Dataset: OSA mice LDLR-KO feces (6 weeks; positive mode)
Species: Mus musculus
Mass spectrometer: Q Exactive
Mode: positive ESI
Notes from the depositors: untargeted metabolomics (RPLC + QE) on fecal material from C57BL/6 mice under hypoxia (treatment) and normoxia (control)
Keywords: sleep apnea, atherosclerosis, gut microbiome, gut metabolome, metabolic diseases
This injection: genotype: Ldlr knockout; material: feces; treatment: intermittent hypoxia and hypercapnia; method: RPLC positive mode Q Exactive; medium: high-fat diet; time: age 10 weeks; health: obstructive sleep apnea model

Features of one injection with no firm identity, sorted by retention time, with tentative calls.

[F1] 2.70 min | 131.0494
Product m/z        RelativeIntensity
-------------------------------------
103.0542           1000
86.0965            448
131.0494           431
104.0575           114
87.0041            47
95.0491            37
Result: Precursor loses CO to 103.0542. Low-mass fragments fit 103.0542 C8H7+.

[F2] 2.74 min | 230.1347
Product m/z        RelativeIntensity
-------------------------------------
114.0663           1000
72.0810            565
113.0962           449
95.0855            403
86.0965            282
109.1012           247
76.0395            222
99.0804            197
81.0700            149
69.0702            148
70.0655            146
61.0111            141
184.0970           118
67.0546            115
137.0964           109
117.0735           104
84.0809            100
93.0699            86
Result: Low-mass fragments fit 86.0965 C5H12N+, 76.0395 C2H6NO2+, 72.0810 C4H10N+.

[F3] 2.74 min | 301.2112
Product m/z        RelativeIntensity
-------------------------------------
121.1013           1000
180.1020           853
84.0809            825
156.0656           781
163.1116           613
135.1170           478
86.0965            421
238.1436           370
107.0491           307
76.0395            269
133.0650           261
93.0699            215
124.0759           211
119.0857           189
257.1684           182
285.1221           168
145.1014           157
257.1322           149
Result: Low-mass fragments fit 135.1170 C10H15+, 93.0699 C7H9+, 86.0965 C5H12N+, 84.0809 C5H10N+, 76.0395 C2H6NO2+. Ranked ion formulas (unconfirmed): C15H29N2O4+ 0.24.

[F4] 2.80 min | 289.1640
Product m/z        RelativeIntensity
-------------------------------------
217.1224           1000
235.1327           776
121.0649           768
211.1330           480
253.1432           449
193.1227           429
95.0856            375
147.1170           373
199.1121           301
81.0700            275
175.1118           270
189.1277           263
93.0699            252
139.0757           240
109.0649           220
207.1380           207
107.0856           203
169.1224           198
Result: Precursor loses 2 H2O to 253.1432, 3 H2O to 235.1327. Low-mass fragments fit 147.1170 C11H15+, 107.0856 C8H11+, 95.0856 C7H11+, 93.0699 C7H9+, 81.0700 C6H9+.

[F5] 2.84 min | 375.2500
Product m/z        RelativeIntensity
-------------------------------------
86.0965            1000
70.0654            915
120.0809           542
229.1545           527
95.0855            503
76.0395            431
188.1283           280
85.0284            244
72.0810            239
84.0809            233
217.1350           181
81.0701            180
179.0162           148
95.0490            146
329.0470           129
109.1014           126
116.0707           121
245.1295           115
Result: Low-mass fragments fit 120.0809 C8H10N+, 116.0707 C5H10NO2+, 109.1014 C8H13+, 95.0855 C7H11+, 86.0965 C5H12N+, 85.0284 C4H5O2+, 84.0809 C5H10N+, 81.0701 C6H9+, 76.0395 C2H6NO2+, 72.0810 C4H10N+, 70.0654 C4H8N+.

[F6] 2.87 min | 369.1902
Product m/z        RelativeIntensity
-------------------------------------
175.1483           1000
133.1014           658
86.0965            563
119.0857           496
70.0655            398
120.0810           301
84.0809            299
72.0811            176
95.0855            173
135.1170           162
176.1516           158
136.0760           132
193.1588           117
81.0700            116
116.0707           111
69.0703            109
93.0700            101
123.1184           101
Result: Precursor loses C6H8O6 to 193.1588. Low-mass fragments fit 135.1170 C10H15+, 133.1014 C10H13+, 120.0810 C8H10N+, 119.0857 C9H11+, 116.0707 C5H10NO2+, 95.0855 C7H11+, 93.0700 C7H9+, 86.0965 C5H12N+, 84.0809 C5H10N+, 81.0700 C6H9+, 72.0811 C4H10N+, 70.0655 C4H8N+, 69.0703 C5H9+.

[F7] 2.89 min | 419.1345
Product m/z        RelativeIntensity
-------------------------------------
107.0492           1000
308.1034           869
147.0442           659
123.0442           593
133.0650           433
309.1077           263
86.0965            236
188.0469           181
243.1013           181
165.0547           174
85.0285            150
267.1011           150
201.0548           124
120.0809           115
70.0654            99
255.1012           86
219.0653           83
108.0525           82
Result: Precursor loses C6H8O6 to 243.1013. Low-mass fragments fit 120.0809 C8H10N+, 86.0965 C5H12N+, 85.0285 C4H5O2+, 70.0654 C4H8N+.

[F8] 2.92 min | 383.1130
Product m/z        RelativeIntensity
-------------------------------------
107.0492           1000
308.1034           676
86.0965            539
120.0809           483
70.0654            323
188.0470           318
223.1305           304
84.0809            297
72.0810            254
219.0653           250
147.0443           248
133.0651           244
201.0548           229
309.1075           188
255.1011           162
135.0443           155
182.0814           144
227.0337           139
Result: Low-mass fragments fit 120.0809 C8H10N+, 86.0965 C5H12N+, 84.0809 C5H10N+, 72.0810 C4H10N+, 70.0654 C4H8N+.

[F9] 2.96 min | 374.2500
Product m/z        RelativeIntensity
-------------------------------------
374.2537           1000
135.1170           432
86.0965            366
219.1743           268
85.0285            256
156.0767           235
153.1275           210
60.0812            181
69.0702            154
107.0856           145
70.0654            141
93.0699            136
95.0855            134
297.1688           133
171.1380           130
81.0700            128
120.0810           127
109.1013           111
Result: Low-mass fragments fit 135.1170 C10H15+, 120.0810 C8H10N+, 109.1013 C8H13+, 107.0856 C8H11+, 95.0855 C7H11+, 93.0699 C7H9+, 86.0965 C5H12N+, 85.0285 C4H5O2+, 81.0700 C6H9+, 70.0654 C4H8N+, 69.0702 C5H9+, 60.0812 C3H10N+.

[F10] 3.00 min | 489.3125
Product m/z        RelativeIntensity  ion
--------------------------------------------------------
86.0965            1000               C5H12N+
104.0529           443                C4H10NS+
199.1809           357                C11H23N2O+
263.1418           264
227.1755           241                C12H23N2O2+
120.0809           139                C8H10N+
70.0654            126                C4H8N+
233.1648           94                 C14H21N2O+
217.1370           89                 C10H21N2OS+
56.0500            82                 C3H6N+
261.1595           80                 C15H21N2O2+
116.0707           67                 C5H10NO2+
229.1548           66                 C11H21N2O3+
72.0811            64                 C4H10N+
87.0998            54
245.1316           46
200.1844           43
264.1447           39
Result: Best ion formula, uncertain: C23H45N4O5S+.

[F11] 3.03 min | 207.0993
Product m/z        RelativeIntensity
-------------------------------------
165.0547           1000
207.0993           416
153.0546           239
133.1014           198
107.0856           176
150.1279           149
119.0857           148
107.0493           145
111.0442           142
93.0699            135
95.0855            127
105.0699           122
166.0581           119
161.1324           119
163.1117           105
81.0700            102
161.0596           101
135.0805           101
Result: Ion formula C10H16NaO3+; adduct and structure open. This ion alone may not settle the call.

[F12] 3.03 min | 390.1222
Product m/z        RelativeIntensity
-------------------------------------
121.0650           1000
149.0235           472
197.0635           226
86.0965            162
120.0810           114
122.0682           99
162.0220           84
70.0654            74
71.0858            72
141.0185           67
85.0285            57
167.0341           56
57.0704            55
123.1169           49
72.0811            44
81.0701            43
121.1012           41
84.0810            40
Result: Low-mass fragments fit 120.0810 C8H10N+, 86.0965 C5H12N+, 85.0285 C4H5O2+, 71.0858 C5H11+, 70.0654 C4H8N+, 57.0704 C4H9+. Ranked ion formulas (unconfirmed): C16H24NO8S+ 0.46.

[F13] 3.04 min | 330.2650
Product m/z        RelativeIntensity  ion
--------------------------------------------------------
330.2634           1000               C18H36NO4+ (precursor)
312.2525           437                C18H34NO3+ loss of H2O
86.0965            370                C5H12N+
294.2420           247                C18H32NO2+ loss of 2 H2O
81.0700            202                C6H9+
70.0654            187                C4H8N+
109.1013           177                C8H13+
95.0855            162                C7H11+
121.1014           150
93.0699            145                C7H9+
107.0856           144                C8H11+
277.2152           142                C18H29O2+ loss of 2 H2O + NH3
120.0810           142                C8H10N+
135.1171           130                C10H15+ loss of C8H21NO4
69.0702            124                C5H9+
72.0811            113                C4H10N+
313.2556           110
67.0546            110                C5H7+
Result: Likely formula C18H35NO4 ([M+H]+, ion C18H36NO4+).

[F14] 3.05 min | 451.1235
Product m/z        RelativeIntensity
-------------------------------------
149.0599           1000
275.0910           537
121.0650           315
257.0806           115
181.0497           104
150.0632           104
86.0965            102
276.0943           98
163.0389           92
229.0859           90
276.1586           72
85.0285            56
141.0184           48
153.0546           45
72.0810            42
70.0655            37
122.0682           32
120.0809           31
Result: Precursor loses C6H8O6 to 275.0910. Low-mass fragments fit 86.0965 C5H12N+, 85.0285 C4H5O2+.

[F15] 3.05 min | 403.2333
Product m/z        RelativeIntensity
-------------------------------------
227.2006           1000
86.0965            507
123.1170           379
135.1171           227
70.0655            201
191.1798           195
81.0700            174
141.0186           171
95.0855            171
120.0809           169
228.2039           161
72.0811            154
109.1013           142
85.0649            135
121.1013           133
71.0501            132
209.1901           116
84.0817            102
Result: Precursor loses C6H8O6 to 227.2006. Low-mass fragments fit 135.1171 C10H15+, 123.1170 C9H15+, 120.0809 C8H10N+, 109.1013 C8H13+, 95.0855 C7H11+, 86.0965 C5H12N+, 84.0817 C5H10N+, 81.0700 C6H9+, 72.0811 C4H10N+, 71.0501 C4H7O+, 70.0655 C4H8N+.

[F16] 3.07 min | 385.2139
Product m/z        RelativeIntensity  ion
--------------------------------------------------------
220.1332           1000               C13H18NO2+ loss of C9H11NO2
237.1597           721                C13H21N2O2+ loss of C9H8O2
86.0965            650                C5H12N+
72.0811            627                C4H10N+
385.2137           339                C22H29N2O4+ (precursor)
149.0598           262                C9H9O2+
129.1023           211                C6H13N2O+
130.0501           182                C5H8NO3+
147.0765           165                C5H11N2O3+
121.0649           159                C8H9O+
221.1366           155
84.0445            121                C4H6NO+
238.1631           121
70.0655            112                C4H8N+
84.0808            100                C5H10N+
242.1537           95                 C16H20NO+ loss of C6H9NO3
109.1014           74                 C8H13+
120.0811           74                 C8H10N+
Result: Best ion formula, uncertain: C22H29N2O4+.

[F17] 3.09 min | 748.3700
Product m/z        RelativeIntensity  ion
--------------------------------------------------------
70.0654            1000               C4H8N+
183.1495           833                C10H19N2O+
86.0965            736                C5H12N+
211.1443           505                C11H19N2O2+
104.0529           360                C4H10NS+
415.2344           328
120.0810           266                C8H10N+
72.0811            241                C4H10N+
185.0925           182                C8H13N2O3+
188.0709           142
205.0975           140                C11H13N2O2+
136.0760           131                C8H10NO+
184.1530           113
84.0809            99                 C5H10N+
159.0917           96                 C10H11N2+
129.1027           92                 C6H13N2O+
416.2366           90
318.1813           89                 C17H24N3O3+
Result: Tentatively CSCCC(NC(=O)C(NC(=O)C(N)C(C)O)C(C)O)C(=O)N1CCCC1C(=O)NC(CC(C)C)C(=O)NC(Cc1c[nH]c2ccccc12)C(=O)O or a related isomer (C35H53N7O9S, [M+H]+). Class: Carboxylic acids and derivatives.
Structure candidates for C35H53N7O9S [M+H]+, most likely first: CSCCC(NC(=O)C(NC(=O)C(N)C(C)O)C(C)O)C(=O)N1CCCC1C(=O)NC(CC(C)C)C(=O)NC(Cc1c[nH]c2ccccc12)C(=O)O, p=33% | other, p=67%

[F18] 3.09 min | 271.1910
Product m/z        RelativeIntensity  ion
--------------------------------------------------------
163.0390           1000
121.1013           599
189.1641           217                C14H21+ loss of CH6O4
109.1013           184                C8H13+ loss of C7H14O4
130.0502           170
95.0855            169                C7H11+ loss of C8H16O4
148.0606           167
81.0700            142                C6H9+ loss of C9H18O4
119.0857           136                C9H11+ loss of C6H16O4
271.1891           129                C15H27O4+ (precursor)
210.1856           109
147.1170           105                C11H15+ loss of C4H12O4
107.0856           102                C8H11+ loss of C7H16O4
225.1030           99
243.0765           99
93.0699            96                 C7H9+ loss of C8H18O4
133.1031           94
105.0700           92                 C8H9+ loss of C7H18O4
Result: Best ion formula, uncertain: C15H27O4+.

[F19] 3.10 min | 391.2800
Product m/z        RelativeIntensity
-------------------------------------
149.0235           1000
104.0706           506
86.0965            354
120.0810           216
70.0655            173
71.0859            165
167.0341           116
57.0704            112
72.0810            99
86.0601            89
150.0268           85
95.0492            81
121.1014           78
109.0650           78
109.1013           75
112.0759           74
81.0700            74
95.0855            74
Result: Low-mass fragments fit 120.0810 C8H10N+, 109.1013 C8H13+, 104.0706 C4H10NO2+, 95.0855 C7H11+, 86.0965 C5H12N+, 86.0601 C4H8NO+, 81.0700 C6H9+, 72.0810 C4H10N+, 71.0859 C5H11+, 70.0655 C4H8N+, 57.0704 C4H9+.

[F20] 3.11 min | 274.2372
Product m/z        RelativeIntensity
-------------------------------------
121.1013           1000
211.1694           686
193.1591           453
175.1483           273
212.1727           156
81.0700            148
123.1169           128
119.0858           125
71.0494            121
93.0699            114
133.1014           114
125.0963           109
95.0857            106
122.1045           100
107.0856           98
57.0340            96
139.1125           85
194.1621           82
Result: Ranked ion formulas (unconfirmed): C15H32NO3+ 0.50. Assuming C15H32NO3+: assigned ions: 211.1694 C13H23O2+, 193.1591 C13H21O+, 175.1483 C13H19+, 139.1125 C9H15O+, 133.1014 C10H13+, 125.0963 C8H13O+, 123.1169 C9H15+, 119.0858 C9H11+, 107.0856 C8H11+, 95.0857 C7H11+, 93.0699 C7H9+, 81.0700 C6H9+, 71.0494 C4H7O+, 57.0340 C3H5O+.

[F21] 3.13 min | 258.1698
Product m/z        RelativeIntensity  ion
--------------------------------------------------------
149.0599           1000
76.0395            777                C2H6NO2+ loss of C11H18O2
147.1170           679                C11H15+ loss of C2H9NO4
121.0650           570                C8H9O+ loss of C5H15NO3
139.0393           487                C7H7O3+ loss of C6H17NO
69.0703            479                C5H9+ loss of C8H15NO4
81.0701            459                C6H9+ loss of C7H15NO4
123.1169           441                C9H15+ loss of C4H9NO4
240.1597           424                C13H22NO3+ loss of H2O
165.1276           390                C11H17O+ loss of C2H7NO3
121.1014           337
105.0712           334                C8H9+ loss of C5H15NO4
95.0857            281                C7H11+ loss of C6H13NO4
137.1328           261                C10H17+ loss of C3H7NO4
212.0376           252
128.1438           242                C8H18N+ loss of C5H6O4
210.0586           241
165.0548           238
Result: Ion formula C13H24NO4+; adduct and structure open. Class: Carboxylic acids and derivatives.

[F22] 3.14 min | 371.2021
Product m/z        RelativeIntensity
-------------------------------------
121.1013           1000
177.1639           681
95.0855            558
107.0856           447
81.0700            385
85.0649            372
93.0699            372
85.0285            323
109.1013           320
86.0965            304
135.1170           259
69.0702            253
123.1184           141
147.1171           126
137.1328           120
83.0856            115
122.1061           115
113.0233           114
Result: Low-mass fragments fit 147.1171 C11H15+, 137.1328 C10H17+, 135.1170 C10H15+, 113.0233 C5H5O3+, 109.1013 C8H13+, 107.0856 C8H11+, 95.0855 C7H11+, 93.0699 C7H9+, 86.0965 C5H12N+, 85.0285 C4H5O2+, 83.0856 C6H11+, 81.0700 C6H9+, 69.0702 C5H9+. Ranked ion formulas (unconfirmed): C14H31N2O9+ 0.12.

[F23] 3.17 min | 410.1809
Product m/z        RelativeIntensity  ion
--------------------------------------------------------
234.1488           1000               C14H20NO2+ loss of C6H8O6
218.1176           389                C13H16NO2+ loss of C7H12O6
410.1809           273                C20H28NO8+ (precursor)
235.1503           153
219.1212           100
217.1225           74                 C14H17O2+ loss of C6H11NO6
85.0285            66                 C4H5O2+
86.0965            57                 C5H12N+
394.1497           52                 C19H24NO8+ loss of CH4
190.0864           47                 C11H12NO2+
189.1274           38
113.0234           34
395.1534           30
Result: Likely formula C20H27NO8 ([M+H]+, ion C20H28NO8+).

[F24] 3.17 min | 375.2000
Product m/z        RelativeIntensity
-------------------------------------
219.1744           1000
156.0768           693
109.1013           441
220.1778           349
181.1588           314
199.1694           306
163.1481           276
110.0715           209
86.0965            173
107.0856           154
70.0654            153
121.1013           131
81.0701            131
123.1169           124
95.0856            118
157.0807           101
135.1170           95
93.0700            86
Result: Precursor loses C6H8O6 to 199.1694. Low-mass fragments fit 163.1481 C12H19+, 135.1170 C10H15+, 123.1169 C9H15+, 109.1013 C8H13+, 107.0856 C8H11+, 95.0856 C7H11+, 93.0700 C7H9+, 86.0965 C5H12N+, 81.0701 C6H9+, 70.0654 C4H8N+.

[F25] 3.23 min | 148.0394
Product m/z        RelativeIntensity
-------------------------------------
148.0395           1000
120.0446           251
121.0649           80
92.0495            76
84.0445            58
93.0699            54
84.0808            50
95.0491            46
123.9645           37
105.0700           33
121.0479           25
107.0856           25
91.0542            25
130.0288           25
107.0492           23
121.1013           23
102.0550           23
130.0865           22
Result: Ion formula C8H6NO2+; adduct and structure open.
